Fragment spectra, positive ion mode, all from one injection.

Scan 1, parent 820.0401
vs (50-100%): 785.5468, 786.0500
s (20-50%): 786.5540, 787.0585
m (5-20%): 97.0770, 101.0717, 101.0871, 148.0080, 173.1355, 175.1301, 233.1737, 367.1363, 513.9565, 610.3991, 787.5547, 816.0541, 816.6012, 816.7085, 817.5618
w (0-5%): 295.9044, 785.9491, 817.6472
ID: Mass differences fit H2S to 786.0500. Fragments with one fitting formula: 101.0717 C4H9N2O+, 97.0770 C5H9N2+. Formula: undetermined. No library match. RT = 9.5 min

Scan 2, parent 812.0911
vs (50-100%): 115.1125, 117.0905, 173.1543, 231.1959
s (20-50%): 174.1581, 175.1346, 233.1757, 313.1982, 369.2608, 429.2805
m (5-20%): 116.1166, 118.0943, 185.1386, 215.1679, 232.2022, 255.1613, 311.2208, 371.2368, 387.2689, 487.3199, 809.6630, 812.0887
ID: Fragments with one fitting formula: 115.1125 C7H15O+. Formula: undetermined. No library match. RT = 9.6 min

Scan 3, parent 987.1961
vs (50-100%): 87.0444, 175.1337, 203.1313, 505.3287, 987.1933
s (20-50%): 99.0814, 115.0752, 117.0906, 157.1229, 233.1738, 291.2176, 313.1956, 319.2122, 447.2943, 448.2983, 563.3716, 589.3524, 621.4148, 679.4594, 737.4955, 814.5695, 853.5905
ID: Fragments with one fitting formula: 157.1229 C9H17O2+, 99.0814 C6H11O+, 87.0444 C4H7O2+. Formula: undetermined. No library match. RT = 9.6 min

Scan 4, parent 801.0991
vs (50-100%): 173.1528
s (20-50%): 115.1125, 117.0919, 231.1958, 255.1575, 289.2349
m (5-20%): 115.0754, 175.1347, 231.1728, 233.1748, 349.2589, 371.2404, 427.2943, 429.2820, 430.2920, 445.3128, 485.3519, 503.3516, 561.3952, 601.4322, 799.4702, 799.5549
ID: Fragments with one fitting formula: 117.0919 C6H13O2+, 115.1125 C7H15O+. Formula: undetermined. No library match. RT = 9.6 min

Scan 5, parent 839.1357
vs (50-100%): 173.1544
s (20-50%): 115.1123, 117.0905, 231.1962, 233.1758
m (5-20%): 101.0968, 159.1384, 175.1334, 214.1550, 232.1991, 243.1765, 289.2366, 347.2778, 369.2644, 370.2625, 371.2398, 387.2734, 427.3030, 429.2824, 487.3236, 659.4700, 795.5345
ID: Fragments with one fitting formula: 159.1384 C9H19O2+, 115.1123 C7H15O+, 101.0968 C6H13O+. Formula: undetermined. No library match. RT = 9.8 min

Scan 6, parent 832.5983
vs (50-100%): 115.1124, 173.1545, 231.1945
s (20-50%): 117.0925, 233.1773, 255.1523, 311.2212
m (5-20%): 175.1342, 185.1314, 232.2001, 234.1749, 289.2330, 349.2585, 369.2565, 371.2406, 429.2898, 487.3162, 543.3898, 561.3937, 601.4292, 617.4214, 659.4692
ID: Fragments with one fitting formula: 115.1124 C7H15O+. Formula: undetermined. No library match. RT = 9.9 min

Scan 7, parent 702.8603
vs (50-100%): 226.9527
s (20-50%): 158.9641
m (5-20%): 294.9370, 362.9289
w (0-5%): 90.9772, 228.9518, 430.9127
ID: Likely salt cluster ion: C7H14O21P2Na9+. Estimated probability 0.82. RT = 10.0 min

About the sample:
Organism: Homo sapiens
MS platform: maXis
Sample metadata: material: axilla skin swab; method: reverse phase C18, ESI positive, maXis Impact HD; side: Right; time: clinic visit; clinical group: transplant recipients, chronic illness; treatment: immunosuppressant therapy after organ transplant; extract: methanol 100%
Project: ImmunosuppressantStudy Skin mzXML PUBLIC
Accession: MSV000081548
